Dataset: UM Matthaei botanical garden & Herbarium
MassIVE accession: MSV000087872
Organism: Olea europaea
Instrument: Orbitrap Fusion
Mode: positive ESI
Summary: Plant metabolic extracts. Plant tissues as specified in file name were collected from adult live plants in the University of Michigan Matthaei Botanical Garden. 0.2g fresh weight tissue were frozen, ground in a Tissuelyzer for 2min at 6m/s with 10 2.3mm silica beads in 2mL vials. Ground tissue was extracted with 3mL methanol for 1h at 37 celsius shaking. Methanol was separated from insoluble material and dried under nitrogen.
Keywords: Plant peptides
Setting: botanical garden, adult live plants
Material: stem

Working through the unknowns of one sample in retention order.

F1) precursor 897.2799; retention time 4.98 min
114.1027 20
123.0440 54 <C7H7O2+>
135.0437 11
151.0387 252 <C8H7O3+>
153.0545 43 <C8H9O3+>
165.0544 999 <C9H9O3+>
167.0696 31
175.0386 11
177.0546 15
183.0649 26
193.0490 66 <C10H9O4+>
207.0648 44 <C11H11O4+>
211.0597 17
223.0752 23
225.0753 194 <C11H13O5+>
243.0863 17
251.0700 76 <C16H11O3+>
269.0510 11
269.0802 216 <C16H13O4+>
281.0790 22
283.0960 12
285.0755 43 <C16H13O5+>
299.0927 25
309.0762 13
317.1019 91 <C17H17O6+>
326.1649 17
327.0844 14
359.1123 42 <C19H19O7+>
Call: Tentative composition C44H49O20+.

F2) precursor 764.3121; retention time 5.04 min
131.0490 45 <C9H7O+>
137.0594 168 <C8H9O2+>
151.0387 468 <C8H7O3+>
163.0751 52 <C10H11O2+>
165.0545 57 <C9H9O3+>
167.0703 88 <C9H11O3+>
175.0748 23
179.0701 43 <C10H11O3+>
181.0498 95 <C9H9O4+>
189.0918 24
191.0699 999 <C11H11O3+>
203.0700 56 <C12H11O3+>
205.0857 44 <C12H13O3+>
209.0811 39
233.0808 49 <C13H13O4+>
235.0956 41 <C13H15O4+>
236.0915 52 <C12H14NO4+>
263.0915 268 <C14H15O5+>
294.0963 77 <C14H16NO6+>
327.1223 62 <C19H19O5+>
329.1388 37
337.1059 28
355.1164 172 <C20H19O6+>
357.1302 40
369.1335 53 <C21H21O6+>
387.1429 534 <C21H23O7+>
517.1830 50
745.6976 27
Call: [M+NH4]+ of C37H46O16; a weak lead is COc1cc(C2OC(c3cc(OC)c(OC(CO)C(O)c4ccc(OC5OC(CO)C(O)C(O)C5O)c(OC)c4)c(OC)c3)C3COCC23)ccc1O or something close to it. Class: Lignan glycosides.

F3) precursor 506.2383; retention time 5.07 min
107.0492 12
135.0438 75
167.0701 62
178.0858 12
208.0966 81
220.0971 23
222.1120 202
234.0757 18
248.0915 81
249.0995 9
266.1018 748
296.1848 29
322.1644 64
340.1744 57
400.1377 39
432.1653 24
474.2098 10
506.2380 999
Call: Ranked ion formulas (unconfirmed): C26H36NO9+ 0.89. Under C26H36NO9+: peaks explained: 340.1744 C17H26NO6+, 322.1644 C17H24NO5+, 266.1018 C13H16NO5+, 248.0915 C13H14NO4+, 222.1120 C12H16NO3+, 208.0966 C11H14NO3+, 167.0701 C9H11O3+, 135.0438 C8H7O2+. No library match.

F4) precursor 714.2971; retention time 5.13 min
79.0546 21
95.0495 42 <C6H7O+>
107.0493 258 <C7H7O+>
121.0646 42 <C8H9O+>
123.0439 128 <C7H7O2+>
125.0599 71 <C7H9O2+>
135.0437 30
137.0592 21
149.0598 100 <C9H9O2+>
153.0544 36
165.0551 21
167.0700 999 <C9H11O3+>
185.0804 218 <C9H13O4+>
194.1515 20
199.0960 67 <C10H15O4+>
241.0836 21
259.0961 44 <C15H15O4+>
283.0957 21
301.1065 287 <C17H17O5+>
319.1183 79 <C17H19O6+>
334.9563 19
454.2702 19
714.3069 21
Call: C33H48NO16+; most likely C33H44O16 as [M+NH4]+. No structure assigned. Class: 2-arylbenzofuran flavonoids. A better scan would help confirm this.

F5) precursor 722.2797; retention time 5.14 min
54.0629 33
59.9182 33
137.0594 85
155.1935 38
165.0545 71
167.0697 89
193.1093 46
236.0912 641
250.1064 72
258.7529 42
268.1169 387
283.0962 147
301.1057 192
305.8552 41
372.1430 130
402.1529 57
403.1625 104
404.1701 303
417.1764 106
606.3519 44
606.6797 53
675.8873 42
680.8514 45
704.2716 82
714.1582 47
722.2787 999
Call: Ranked ion formulas (unconfirmed): C38H44NO13+ 0.72. The first would be C38H43NO13 as [M+H]+. Under C38H44NO13+: fragment formulas: 704.2716 C38H42NO12+, 417.1764 C19H29O10+, 404.1701 C21H26NO7+, 402.1529 C21H24NO7+, 372.1430 C20H22NO6+, 301.1057 C17H17O5+, 283.0962 C17H15O4+, 268.1169 C13H18NO5+, 250.1064 C13H16NO4+, 236.0912 C12H14NO4+, 167.0697 C9H11O3+, 165.0545 C9H9O3+, 137.0594 C8H9O2+. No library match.

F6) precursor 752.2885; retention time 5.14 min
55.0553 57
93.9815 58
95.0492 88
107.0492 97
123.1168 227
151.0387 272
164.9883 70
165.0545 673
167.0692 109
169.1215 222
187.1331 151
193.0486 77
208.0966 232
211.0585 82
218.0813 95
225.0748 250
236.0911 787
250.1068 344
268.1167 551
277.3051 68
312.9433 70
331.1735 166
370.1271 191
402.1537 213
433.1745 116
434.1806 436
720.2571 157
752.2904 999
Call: Small ions: 123.1168 C9H15+, 107.0492 C7H7O+, 95.0492 C6H7O+. No confident formula. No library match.

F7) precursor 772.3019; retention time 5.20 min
123.0440 102 <C7H7O2+>
151.0391 140 <C8H7O3+>
153.0536 54 <C8H9O3+>
165.0543 999 <C9H9O3+>
167.0703 143 <C9H11O3+>
193.0495 82 <C10H9O4+>
199.0961 296 <C10H15O4+>
205.0494 94 <C11H9O4+>
225.0751 272 <C11H13O5+>
237.0756 68 <C12H13O5+>
243.0863 49 <C11H15O6+>
253.0858 39
257.0814 75 <C15H13O4+>
271.0966 78 <C16H15O4+>
285.0754 64 <C16H13O5+>
299.0911 300 <C17H15O5+>
301.0726 38
301.1057 50 <C17H17O5+>
313.1070 55 <C18H17O5+>
317.1015 178 <C17H17O6+>
327.0839 114
331.1181 52 <C18H19O6+>
341.1018 97 <C19H17O6+>
345.0966 133 <C18H17O7+>
359.1131 113 <C19H19O7+>
377.1212 48 <C19H21O8+>
479.1693 64
507.1625 50
Call: C35H50NO18+; most likely C35H46O18 as [M+NH4]+. No structure assigned.
Candidates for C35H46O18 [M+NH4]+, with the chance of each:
- CC=C1C(OC2OC(CO)C(O)C(O)C2O)OC=C(C(=O)OC)C1CC(=O)OCC1OC(Oc2cc(CC=C(C)C)c(O)cc2C=O)C(O)C(O)C1O (in silico): 0.12
- something else: 0.88

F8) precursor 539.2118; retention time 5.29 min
69.0340 43 <C4H5O+>
85.0287 51 <C4H5O2+>
93.0702 375 <C7H9+>
95.0492 43 <C6H7O+>
105.0706 48 <C8H9+>
107.0858 81 <C8H11+>
109.0288 86 <C6H5O2+>
119.0855 73 <C9H11+>
121.1011 923 <C9H13+>
123.0436 91 <C7H7O2+>
125.8332 43
127.0386 77 <C6H7O3+>
135.0434 41 <C8H7O2+>
137.0597 55 <C8H9O2+>
139.1115 214 <C9H15O+>
149.0958 859 <C10H13O+>
151.0389 762 <C8H7O3+>
165.0545 999 <C9H9O3+>
167.1065 222 <C10H15O2+>
193.0487 211 <C10H9O4+>
211.0603 224 <C10H11O5+>
225.0754 131 <C11H13O5+>
293.1384 145 <C16H21O5+>
311.1482 140 <C16H23O6+>
317.1008 61 <C17H17O6+>
328.2499 48
337.3690 74
Call: C26H35O12+; most likely C26H34O12 as [M+H]+. No structure assigned.

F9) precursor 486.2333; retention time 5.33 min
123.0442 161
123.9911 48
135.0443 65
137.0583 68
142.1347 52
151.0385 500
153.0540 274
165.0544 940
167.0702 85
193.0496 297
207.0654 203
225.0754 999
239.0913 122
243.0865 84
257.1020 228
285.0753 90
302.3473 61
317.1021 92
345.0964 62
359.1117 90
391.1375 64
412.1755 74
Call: Small ions: 167.0702 C9H11O3+, 123.0442 C7H7O2+. No confident formula. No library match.

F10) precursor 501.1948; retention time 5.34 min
86.0603 20
95.0493 18
107.0492 44 <C7H7O+>
123.0439 23
125.0209 82 <C4H6NaO3+>
162.9989 14
167.0697 18
175.1088 38
185.0419 19
195.0260 190 <C7H8NaO5+>
219.0980 38
247.0571 30
265.0680 135 <C11H14NaO6+>
281.0818 13
289.1043 15
316.1567 13
321.1302 999 <C15H22NaO6+>
339.1410 321 <C15H24NaO7+>
364.4326 13
427.1135 13
501.1926 566 <precursor>
Call: C21H34NaO12+; most likely C21H34O12 as [M+Na]+. No structure assigned. A better scan would help confirm this.

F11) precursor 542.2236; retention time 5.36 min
55.0514 16
79.0841 16
85.0289 18
91.0446 17
95.0496 82 <C6H7O+>
121.0648 652 <C8H9O+>
123.0443 75 <C7H7O2+>
147.0442 30
151.0387 798 <C8H7O3+>
165.0544 999 <C9H9O3+>
175.0394 17
183.0652 40 <C9H11O4+>
193.0494 417 <C10H9O4+>
207.0647 52 <C11H11O4+>
211.0601 24
225.0752 593 <C11H13O5+>
227.8427 16
271.0956 101 <C16H15O4+>
290.7834 17
331.1167 38
345.1325 25
439.3773 19
Call: [M+NH4]+ of C25H32O12; a weak lead is Ligstroside, CC=C1C(OC2OC(CO)C(O)C(O)C2O)OC=C(C(=O)OC)C1CC(=O)OCCc1ccc(O)cc1 or something close to it. Class: Prenol lipids.
Candidates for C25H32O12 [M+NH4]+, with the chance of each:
- Ligstroside, CC=C1C(OC2OC(CO)C(O)C(O)C2O)OC=C(C(=O)OC)C1CC(=O)OCCc1ccc(O)cc1: 0.24
- CC=C1C(OC2OC(CO)C(O)C(O)C2O)OC=C(C(=O)OC)C1CC(=O)Oc1ccc(CCO)cc1: 0.09
- something else: 0.67

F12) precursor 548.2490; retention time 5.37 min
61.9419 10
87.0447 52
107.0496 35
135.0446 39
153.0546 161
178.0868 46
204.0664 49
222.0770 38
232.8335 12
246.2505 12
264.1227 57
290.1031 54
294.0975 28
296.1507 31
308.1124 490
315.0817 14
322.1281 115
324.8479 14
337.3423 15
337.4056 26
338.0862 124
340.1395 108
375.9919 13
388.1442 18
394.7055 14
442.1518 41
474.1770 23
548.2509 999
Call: Small ions: 153.0546 C8H9O3+, 107.0496 C7H7O+. No confident formula. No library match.

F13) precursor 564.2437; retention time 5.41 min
53.9356 11
61.0595 10
84.1069 11
107.0497 23
135.0440 92 <C8H7O2+>
167.0699 107 <C9H11O3+>
234.0753 13
236.0911 114 <C12H14NO4+>
262.0706 23
266.1022 82 <C13H16NO5+>
280.0816 159 <C13H14NO6+>
280.1177 108 <C14H18NO5+>
281.1255 13
292.0807 23
306.0962 82 <C15H16NO6+>
324.1071 722 <C15H18NO7+>
354.1549 51 <C17H24NO7+>
380.1700 56 <C19H26NO7+>
398.1794 57 <C19H28NO8+>
458.1459 28
488.1902 22
490.1682 28
520.2157 67 <C26H34NO10+>
532.2166 56 <C27H34NO10+>
564.2438 999 <precursor>
Call: Tentative composition C28H38NO11+.

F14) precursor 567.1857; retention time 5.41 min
137.0596 148 <C8H9O2+>
151.0387 31
161.0594 20
165.0544 999 <C9H9O3+>
175.0387 19
183.0654 39
219.2690 11
241.0842 18
252.2681 11
269.0804 18
298.1499 12
311.0905 18
343.1166 18
371.1129 29
465.1542 26
493.1461 107
525.1685 20
Call: Tentative composition C30H31O11+.

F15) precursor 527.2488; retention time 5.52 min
69.0341 43 <C4H5O+>
75.0447 39
81.0340 52 <C5H5O+>
85.0283 41 <C4H5O2+>
93.0702 344 <C7H9+>
95.0853 39
97.0288 45 <C5H5O2+>
107.0855 193 <C8H11+>
109.0287 56 <C6H5O2+>
119.0854 88 <C9H11+>
121.1012 999 <C9H13+>
127.0392 42 <C6H7O3+>
135.0798 52 <C9H11O+>
139.1113 114 <C9H15O+>
149.0959 870 <C10H13O+>
157.8769 45
165.0548 66 <C9H9O3+>
167.1059 321 <C10H15O2+>
181.0860 42 <C10H13O3+>
196.2087 41
199.0965 406 <C10H15O4+>
293.1378 147 <C16H21O5+>
311.1496 249 <C16H23O6+>
337.3603 54
337.3940 76
451.1798 41
514.0952 40
527.2452 136 <precursor>
Call: C26H39O11+; most likely C26H38O11 as [M+H]+. No structure assigned.

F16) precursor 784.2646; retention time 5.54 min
137.0594 231 <C8H9O2+>
165.0545 95 <C9H9O3+>
173.0072 39
183.0650 46 <C9H11O4+>
211.0599 165 <C10H11O5+>
214.0942 41
216.1113 49
225.0753 999 <C11H13O5+>
225.0972 49 <C8H17O7+>
243.0861 244 <C11H15O6+>
317.1007 59 <C17H17O6+>
337.3415 51
337.4062 49
345.0956 263 <C18H17O7+>
745.5592 68
Call: C35H46NO19+; most likely C35H42O19 as [M+NH4]+. No structure assigned.

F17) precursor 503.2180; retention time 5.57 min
64.9476 12
98.0801 13
121.0650 50 <C8H9O+>
137.0592 20
144.0806 14
146.0598 131 <C9H8NO+>
149.9428 12
164.0707 29
186.9108 14
188.0703 475 <C11H10NO2+>
196.0967 26
284.1266 18
308.1119 18
309.1181 30
316.1538 999 <C18H22NO4+>
348.8714 15
363.3137 16
374.1585 27
473.3975 17
503.2162 310 <precursor>
Call: Tentative composition C29H31N2O6+.

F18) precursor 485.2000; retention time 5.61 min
82.9966 6
221.0777 7 <C10H14NaO4+>
239.0885 75 <C10H16NaO5+>
255.0993 5
269.0996 12 <C11H18NaO6+>
283.0954 10
287.1090 16 <C11H20NaO7+>
301.1070 23
317.0836 168 <C11H18NaO9+>
467.1884 119 <C21H32NaO10+>
485.1984 999 <precursor>
Call: Tentative composition C21H34NaO11+. A better scan would help confirm this.

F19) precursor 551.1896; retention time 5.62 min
121.0648 415 <C8H9O+>
130.0502 28
131.8757 21
162.8986 20
165.0544 999 <C9H9O3+>
175.0384 31
371.1116 76 <C20H19O7+>
413.1230 27
445.1286 45 <C26H21O7+>
477.1539 232 <C27H25O8+>
477.2604 24
509.1799 35
Call: Tentative composition C30H31O10+.
